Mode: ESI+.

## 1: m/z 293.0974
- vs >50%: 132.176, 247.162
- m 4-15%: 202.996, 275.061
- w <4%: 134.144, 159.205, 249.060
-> Tentative composition C10H17N2O8+. This ion alone may not settle the call. Some main peaks are unassigned, so the spectrum may be mixed. RT = 3.5 min

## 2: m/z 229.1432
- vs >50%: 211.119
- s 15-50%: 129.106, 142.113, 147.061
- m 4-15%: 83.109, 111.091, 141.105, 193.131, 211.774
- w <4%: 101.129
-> Tentative composition C12H21O4+. This scan alone may not settle the call. Some main peaks are unassigned, so the spectrum may be mixed. RT = 3.5 min

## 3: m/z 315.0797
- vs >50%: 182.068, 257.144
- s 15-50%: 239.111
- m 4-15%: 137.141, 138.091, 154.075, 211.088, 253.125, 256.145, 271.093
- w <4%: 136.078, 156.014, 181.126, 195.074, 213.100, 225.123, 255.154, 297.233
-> Tentative composition C10H16N2NaO8+. This scan alone may not settle the call. Some main peaks are unassigned, so the spectrum may be mixed. RT = 3.5 min

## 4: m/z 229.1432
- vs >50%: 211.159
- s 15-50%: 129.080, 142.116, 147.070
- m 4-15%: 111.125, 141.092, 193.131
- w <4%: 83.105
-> The ion is C12H21O4+. This scan alone may not settle the call. Some main peaks are unassigned, so the spectrum may be mixed. RT = 3.5 min

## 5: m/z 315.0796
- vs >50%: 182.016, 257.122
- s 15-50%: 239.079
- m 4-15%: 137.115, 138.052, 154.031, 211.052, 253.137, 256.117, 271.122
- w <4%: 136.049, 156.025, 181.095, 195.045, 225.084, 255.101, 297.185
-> Tentative composition C10H16N2NaO8+. This scan alone may not settle the call. Some main peaks are unassigned, so the spectrum may be mixed. RT = 3.5 min

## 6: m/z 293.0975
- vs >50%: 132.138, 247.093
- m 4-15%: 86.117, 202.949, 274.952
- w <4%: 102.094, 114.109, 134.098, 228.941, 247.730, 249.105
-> Tentative composition C10H17N2O8+. This ion alone may not settle the call. Some main peaks are unassigned, so the spectrum may be mixed. RT = 3.5 min

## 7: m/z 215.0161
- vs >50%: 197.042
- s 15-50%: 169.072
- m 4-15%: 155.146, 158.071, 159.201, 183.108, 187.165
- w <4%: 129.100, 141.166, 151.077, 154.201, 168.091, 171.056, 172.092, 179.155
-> Tentative composition C6H8NaO7+. This scan alone may not settle the call. Some main peaks are unassigned, so the spectrum may be mixed. RT = 3.5 min

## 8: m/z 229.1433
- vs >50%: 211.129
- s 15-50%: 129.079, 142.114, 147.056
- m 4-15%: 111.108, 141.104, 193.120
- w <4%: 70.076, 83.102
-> Tentative composition C12H21O4+. This scan alone may not settle the call. RT = 3.5 min

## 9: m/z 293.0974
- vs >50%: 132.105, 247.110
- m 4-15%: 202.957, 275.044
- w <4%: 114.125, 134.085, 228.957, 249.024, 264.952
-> Likely metal adduct ion. This scan alone may not settle the call. RT = 3.5 min

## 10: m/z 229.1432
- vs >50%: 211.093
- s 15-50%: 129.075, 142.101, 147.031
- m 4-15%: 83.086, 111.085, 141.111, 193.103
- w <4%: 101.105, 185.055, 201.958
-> The ion is C12H21O4+. This scan alone may not settle the call. Some main peaks are unassigned, so the spectrum may be mixed. RT = 3.5 min

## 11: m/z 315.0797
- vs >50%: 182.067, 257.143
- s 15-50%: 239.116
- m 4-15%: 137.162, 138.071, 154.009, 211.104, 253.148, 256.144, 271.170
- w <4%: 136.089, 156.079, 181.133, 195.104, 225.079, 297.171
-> Tentative composition C10H16N2NaO8+. This scan alone may not settle the call. Some main peaks are unassigned, so the spectrum may be mixed. RT = 3.5 min

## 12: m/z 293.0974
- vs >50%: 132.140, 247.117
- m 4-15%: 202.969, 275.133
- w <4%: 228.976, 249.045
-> Tentative composition C10H17N2O8+. This ion alone may not settle the call. Some main peaks are unassigned, so the spectrum may be mixed. RT = 3.5 min

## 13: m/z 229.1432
- vs >50%: 211.134 [C12H19O3+ (H2O lost)]
- s 15-50%: 129.074, 142.082, 147.064 [C6H11O4+ (C6H10 lost)]
- m 4-15%: 111.106, 141.117, 193.113
- w <4%: 101.119, 170.042, 201.923
-> Tentative composition C12H21O4+. This scan alone may not settle the call. RT = 3.5 min

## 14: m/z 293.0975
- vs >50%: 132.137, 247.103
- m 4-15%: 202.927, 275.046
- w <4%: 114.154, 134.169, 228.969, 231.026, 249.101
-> Likely metal adduct ion. This scan alone may not settle the call. RT = 3.6 min

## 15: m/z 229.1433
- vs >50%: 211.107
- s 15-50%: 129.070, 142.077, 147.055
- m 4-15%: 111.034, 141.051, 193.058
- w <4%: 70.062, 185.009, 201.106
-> The ion is C12H21O4+. This scan alone may not settle the call. Some main peaks are unassigned, so the spectrum may be mixed. RT = 3.6 min

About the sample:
Sample origin: Homo sapiens
Instrument: LTQ Orbitrap Velos (Thermo Scientific)
Preparation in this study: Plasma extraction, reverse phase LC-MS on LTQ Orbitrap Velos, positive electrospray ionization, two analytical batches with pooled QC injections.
Material: maternal plasma
Title: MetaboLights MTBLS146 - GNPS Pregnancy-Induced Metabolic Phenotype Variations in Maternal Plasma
Keywords: Homo sapiens
